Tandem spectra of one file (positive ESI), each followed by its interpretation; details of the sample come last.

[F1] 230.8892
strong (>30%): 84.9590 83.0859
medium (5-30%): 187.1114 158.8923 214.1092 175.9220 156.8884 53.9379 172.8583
Likely inorganic or metal-containing ion. (p = 0.65). Elutes at 328 s.

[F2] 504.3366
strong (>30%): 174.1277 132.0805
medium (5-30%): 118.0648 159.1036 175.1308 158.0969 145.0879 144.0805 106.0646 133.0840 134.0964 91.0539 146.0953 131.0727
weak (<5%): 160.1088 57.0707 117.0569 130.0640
Low-mass fragments fit 174.1277 C12H16N+, 144.0805 C10H10N+, 134.0964 C9H12N+, 132.0805 C9H10N+, 118.0648 C8H8N+, 106.0646 C7H8N+, 91.0539 C7H7+. Elutes at 328 s.

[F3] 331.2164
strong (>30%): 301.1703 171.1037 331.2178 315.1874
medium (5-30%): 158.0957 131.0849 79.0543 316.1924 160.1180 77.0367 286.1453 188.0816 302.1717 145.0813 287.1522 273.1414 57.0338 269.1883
C23H27N2+; most likely C23H26N2 as [M+H]+. No structure assigned. (p = 0.85). Elutes at 328 s.
Peak assignments: 331.2178 C23H27N2+ (precursor) | 301.1703 C21H21N2+ loss of C2H6 | 171.1037 C12H13N+• | 158.0957 C11H12N+ loss of C12H15N | 131.0849 C10H11+ | 79.0543 C6H7+
Structure candidates for C23H26N2 [M+H]+, most likely first: Leucomalachite green, CN(C)c1ccc(C(c2ccccc2)c2ccc(N(C)C)cc2)cc1 (0.11) | none of these (0.89)

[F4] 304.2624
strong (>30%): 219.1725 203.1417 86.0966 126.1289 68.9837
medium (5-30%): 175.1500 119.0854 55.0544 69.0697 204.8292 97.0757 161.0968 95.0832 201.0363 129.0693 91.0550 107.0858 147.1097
Tentative composition C20H34NO+. A better scan would help confirm this. Elutes at 329 s.

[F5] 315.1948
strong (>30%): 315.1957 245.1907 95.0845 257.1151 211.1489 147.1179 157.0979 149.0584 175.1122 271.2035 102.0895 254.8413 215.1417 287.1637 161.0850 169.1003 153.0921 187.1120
The ion is C20H27O3+. Elutes at 334 s.

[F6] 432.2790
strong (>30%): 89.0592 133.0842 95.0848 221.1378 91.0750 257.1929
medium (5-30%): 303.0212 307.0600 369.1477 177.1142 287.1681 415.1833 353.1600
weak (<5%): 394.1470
Tentative composition C18H42NO10+. This spectrum alone may not be enough to confirm it. (p = 0.64). Elutes at 336 s.
Peak assignments: 221.1378 C10H21O5+ | 177.1142 C11H15NO+• | 95.0848 C7H11+ | 91.0750 C4H11O2+ | 89.0592 C4H9O2+

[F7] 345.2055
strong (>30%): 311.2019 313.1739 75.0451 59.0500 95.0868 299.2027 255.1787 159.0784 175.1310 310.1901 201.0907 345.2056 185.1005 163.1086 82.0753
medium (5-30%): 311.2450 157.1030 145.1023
Tentative composition C21H29O4+. Elutes at 337 s.

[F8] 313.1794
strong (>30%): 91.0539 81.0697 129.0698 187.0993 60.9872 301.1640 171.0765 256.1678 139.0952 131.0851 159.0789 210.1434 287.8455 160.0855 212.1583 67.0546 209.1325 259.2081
C20H25O3+; most likely C20H24O3 as [M+H]+. No structure assigned. Much of the strong signal is not assigned to this ion. Elutes at 340 s.

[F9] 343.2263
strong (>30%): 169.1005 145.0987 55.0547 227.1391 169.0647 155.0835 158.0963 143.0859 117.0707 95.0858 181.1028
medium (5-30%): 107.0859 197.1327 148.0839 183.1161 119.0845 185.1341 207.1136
The ion is C22H31O3+. Elutes at 343 s.

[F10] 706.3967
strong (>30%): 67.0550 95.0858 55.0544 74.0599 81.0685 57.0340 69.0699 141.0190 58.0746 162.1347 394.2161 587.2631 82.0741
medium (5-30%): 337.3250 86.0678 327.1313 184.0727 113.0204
Low-mass fragments fit 95.0858 C7H11+, 74.0599 C3H8NO+, 69.0699 C5H9+, 55.0544 C4H7+. Elutes at 343 s.

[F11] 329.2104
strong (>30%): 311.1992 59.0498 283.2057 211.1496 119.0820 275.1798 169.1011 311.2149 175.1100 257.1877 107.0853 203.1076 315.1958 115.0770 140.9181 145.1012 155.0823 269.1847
C21H29O3+; most likely C21H28O3 as [M+H]+. No structure assigned. Elutes at 347 s.

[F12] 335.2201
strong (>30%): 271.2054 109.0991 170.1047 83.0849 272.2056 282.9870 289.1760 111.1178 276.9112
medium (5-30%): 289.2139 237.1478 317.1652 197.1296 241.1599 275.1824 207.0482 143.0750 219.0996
Tentative composition C20H31O4+. A better scan would help confirm this. Much of the strong signal is not assigned to this ion. Elutes at 350 s.

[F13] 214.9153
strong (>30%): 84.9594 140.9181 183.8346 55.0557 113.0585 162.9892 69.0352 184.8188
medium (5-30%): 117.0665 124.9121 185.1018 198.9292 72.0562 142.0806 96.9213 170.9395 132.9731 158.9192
Likely inorganic or metal-containing ion. A better scan would help confirm this. (p = 0.78). Elutes at 352 s.

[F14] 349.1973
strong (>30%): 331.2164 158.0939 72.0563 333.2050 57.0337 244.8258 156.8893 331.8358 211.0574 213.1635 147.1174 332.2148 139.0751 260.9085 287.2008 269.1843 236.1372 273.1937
Low-mass fragments fit 139.0751 C8H11O2+, 57.0337 C3H5O+. Elutes at 352 s.

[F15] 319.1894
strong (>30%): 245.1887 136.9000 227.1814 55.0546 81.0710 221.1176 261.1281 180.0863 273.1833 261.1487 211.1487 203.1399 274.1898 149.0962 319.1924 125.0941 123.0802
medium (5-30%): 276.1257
Tentative composition C19H27O4+. Elutes at 354 s.

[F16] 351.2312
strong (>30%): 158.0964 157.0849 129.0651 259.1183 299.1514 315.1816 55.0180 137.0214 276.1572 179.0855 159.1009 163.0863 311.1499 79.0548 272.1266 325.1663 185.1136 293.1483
Low-mass fragments fit 158.0964 C11H12N+, 55.0180 C3H3O+. Elutes at 357 s.

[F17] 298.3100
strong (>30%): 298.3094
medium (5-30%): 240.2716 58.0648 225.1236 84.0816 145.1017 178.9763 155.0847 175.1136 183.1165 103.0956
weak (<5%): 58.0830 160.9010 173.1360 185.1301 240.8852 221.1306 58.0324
Tentative composition C19H40NO+. Elutes at 358 s.

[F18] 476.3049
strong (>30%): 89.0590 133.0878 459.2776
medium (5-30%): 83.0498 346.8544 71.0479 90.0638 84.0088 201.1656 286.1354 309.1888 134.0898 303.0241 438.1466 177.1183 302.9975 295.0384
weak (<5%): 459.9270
Tentative composition C20H46NO11+. (p = 0.74). Elutes at 359 s.
Peak assignments: 89.0590 C4H9O2+ | 83.0498 C5H7O+

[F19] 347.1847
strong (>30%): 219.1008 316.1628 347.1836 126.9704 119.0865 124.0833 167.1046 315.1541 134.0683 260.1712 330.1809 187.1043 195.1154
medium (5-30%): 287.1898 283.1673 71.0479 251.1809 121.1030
Tentative composition C20H27O5+. Much of the strong signal is not assigned to this ion. Elutes at 360 s.

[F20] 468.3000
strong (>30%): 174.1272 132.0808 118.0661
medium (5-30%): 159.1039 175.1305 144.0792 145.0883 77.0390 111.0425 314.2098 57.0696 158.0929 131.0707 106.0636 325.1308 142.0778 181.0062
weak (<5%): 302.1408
Low-mass fragments fit 174.1272 C12H16N+, 132.0808 C9H10N+, 57.0696 C4H9+. Elutes at 363 s.

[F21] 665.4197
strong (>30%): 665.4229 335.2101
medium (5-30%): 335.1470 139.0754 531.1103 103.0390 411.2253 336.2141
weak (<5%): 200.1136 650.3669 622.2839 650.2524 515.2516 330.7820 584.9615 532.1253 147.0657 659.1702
Low-mass fragments fit 139.0754 C8H11O2+, 103.0390 C4H7O3+. Elutes at 365 s.

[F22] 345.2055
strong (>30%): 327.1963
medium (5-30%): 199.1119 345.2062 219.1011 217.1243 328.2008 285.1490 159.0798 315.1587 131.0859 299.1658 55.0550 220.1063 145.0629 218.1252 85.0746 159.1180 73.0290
The ion is C21H29O4+. Elutes at 368 s.

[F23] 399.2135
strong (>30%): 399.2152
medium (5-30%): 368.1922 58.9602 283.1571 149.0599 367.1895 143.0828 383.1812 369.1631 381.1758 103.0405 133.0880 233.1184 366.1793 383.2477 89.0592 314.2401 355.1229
Tentative composition C22H32NaO5+. Elutes at 369 s.

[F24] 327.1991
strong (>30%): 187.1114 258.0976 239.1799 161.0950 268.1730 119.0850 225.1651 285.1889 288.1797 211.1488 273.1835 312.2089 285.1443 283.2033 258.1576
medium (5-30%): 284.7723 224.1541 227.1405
Losses from the precursor: C2H2O to 285.1889. Low-mass fragments fit 119.0850 C9H11+. Elutes at 370 s.

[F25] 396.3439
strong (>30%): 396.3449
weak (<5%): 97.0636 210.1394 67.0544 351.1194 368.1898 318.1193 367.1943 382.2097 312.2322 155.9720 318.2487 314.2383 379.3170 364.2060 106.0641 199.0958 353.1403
Tentative composition C22H47NNaO3+. Another ion of the same compound would help confirm this. Elutes at 370 s.

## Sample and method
Organism: Tolypocladium inflatum
Instrument: 6545 Q-TOF LC/MS
Preparation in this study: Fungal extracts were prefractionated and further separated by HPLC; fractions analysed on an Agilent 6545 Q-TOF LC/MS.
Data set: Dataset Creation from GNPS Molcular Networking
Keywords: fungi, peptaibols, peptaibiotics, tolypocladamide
